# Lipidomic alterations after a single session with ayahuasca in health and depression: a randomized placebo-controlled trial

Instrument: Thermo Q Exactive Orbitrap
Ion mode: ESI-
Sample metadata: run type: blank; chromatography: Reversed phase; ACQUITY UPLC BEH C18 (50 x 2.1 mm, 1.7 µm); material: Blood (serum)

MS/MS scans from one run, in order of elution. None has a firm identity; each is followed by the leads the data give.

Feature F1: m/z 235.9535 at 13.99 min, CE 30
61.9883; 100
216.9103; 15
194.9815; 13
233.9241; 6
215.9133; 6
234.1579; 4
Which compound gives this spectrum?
Reads as inorganic or metal-containing ion.

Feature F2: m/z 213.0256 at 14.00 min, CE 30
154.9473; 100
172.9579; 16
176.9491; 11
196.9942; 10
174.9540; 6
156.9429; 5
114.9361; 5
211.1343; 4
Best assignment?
Candidate ion formulas, none certain: C6H13O4S2- 0.29. The spectrum may be mixed.

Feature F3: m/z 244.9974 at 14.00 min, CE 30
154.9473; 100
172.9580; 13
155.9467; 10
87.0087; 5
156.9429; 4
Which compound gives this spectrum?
Reads as inorganic or metal-containing ion.
